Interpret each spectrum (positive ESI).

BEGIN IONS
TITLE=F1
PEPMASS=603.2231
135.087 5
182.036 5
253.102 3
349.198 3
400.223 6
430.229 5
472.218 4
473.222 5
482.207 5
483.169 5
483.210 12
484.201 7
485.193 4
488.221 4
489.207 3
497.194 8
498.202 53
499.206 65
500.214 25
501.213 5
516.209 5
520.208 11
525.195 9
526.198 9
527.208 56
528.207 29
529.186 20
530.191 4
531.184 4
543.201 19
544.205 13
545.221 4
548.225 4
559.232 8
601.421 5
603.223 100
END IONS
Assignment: Losses from the precursor: CO2 to 559.232, C2H4O2 to 543.201. Formula candidates: C33H30F3N4O4+, score 0.10. It comes off at 355 s.

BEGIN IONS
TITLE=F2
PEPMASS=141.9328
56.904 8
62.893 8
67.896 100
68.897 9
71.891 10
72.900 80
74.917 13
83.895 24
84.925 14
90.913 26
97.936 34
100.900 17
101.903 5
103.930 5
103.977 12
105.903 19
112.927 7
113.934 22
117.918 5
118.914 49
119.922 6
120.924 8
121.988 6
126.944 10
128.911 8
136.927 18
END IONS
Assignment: Reads as inorganic or metal-containing ion. It comes off at 751 s.

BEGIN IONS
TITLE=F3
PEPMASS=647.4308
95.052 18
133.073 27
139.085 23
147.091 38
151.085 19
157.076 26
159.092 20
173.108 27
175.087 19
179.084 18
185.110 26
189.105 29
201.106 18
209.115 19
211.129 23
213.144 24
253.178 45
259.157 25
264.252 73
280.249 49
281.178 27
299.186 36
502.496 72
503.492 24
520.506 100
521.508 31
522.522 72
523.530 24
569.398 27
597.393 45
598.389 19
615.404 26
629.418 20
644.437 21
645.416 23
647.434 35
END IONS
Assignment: Losses from the precursor: H2O to 629.418, CH4O to 615.404. Low-mass fragments fit 159.092 C10H11N2+, 157.076 C10H9N2+. Commonly read as 159.092 (tryptophan immonium), though other structures fit. It comes off at 442 s.

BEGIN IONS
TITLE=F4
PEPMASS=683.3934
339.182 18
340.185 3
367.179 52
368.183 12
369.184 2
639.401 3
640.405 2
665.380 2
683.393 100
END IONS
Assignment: No annotation. It comes off at 434 s.

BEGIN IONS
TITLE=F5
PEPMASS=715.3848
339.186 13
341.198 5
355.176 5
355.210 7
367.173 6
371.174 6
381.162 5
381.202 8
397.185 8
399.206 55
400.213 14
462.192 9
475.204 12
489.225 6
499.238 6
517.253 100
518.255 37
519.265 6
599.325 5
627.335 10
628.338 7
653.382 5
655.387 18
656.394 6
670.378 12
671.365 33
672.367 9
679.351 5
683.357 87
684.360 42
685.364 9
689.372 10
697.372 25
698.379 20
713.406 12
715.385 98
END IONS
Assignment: Losses from the precursor: H2O to 697.372, CH4O to 683.357. It comes off at 328 s.

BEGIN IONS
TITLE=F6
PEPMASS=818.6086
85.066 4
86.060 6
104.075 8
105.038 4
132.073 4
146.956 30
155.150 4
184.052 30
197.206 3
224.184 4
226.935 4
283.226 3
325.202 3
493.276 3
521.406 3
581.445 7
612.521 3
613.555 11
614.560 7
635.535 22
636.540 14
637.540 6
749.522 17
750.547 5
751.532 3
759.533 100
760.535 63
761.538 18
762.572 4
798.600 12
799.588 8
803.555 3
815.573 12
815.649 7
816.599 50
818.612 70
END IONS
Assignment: Losses from the precursor: HF to 798.600, C3H9N to 759.533. Low-mass fragments fit 86.060 C4H8NO+. It comes off at 598 s.

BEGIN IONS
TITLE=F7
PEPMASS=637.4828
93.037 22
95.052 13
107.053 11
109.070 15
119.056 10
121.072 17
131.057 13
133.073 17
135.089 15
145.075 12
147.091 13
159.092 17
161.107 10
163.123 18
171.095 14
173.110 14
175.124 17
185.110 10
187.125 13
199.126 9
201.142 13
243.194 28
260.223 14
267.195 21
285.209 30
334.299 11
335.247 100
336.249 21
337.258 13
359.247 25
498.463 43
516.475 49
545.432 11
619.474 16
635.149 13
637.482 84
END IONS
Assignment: Low-mass fragments fit 163.123 C10H15N2+, 159.092 C10H11N2+. Commonly read as 159.092 (tryptophan immonium), though other structures fit. It comes off at 513 s.

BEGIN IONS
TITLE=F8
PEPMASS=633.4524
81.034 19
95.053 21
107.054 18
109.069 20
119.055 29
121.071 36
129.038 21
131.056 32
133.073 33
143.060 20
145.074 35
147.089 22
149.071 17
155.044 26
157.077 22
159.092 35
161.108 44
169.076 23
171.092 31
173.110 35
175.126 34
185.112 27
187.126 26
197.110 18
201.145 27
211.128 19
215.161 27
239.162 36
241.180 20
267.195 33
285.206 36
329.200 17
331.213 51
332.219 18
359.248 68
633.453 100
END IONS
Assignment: Low-mass fragments fit 171.092 C11H11N2+, 169.076 C11H9N2+, 159.092 C10H11N2+, 157.077 C10H9N2+, 143.060 C9H7N2+, 81.034 C5H5O+. Commonly read as 159.092 (tryptophan immonium), though other structures fit. It comes off at 525 s.

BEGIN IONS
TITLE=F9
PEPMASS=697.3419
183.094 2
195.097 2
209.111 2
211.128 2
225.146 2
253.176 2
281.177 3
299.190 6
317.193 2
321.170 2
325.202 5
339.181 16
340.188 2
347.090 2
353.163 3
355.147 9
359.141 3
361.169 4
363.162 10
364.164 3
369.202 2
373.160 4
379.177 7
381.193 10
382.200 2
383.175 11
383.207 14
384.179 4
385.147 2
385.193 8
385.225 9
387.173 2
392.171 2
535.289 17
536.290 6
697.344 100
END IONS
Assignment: Losses from the precursor: C6H10O5 to 535.289. It comes off at 262 s.

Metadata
Organism or sample type: Sarcophyton glaucum
MS platform: maXis
Latitude and longitude as deposited: 7.18 N, 134.36 E
Method: C18 reverse phase, ESI positive, maXis
Material: soft coral tissue, dried
Extract: dichloromethane-methanol (1:1)
Genotype: clade F
Data set: Sarcophyton coral samples from Palau
Tags: coral
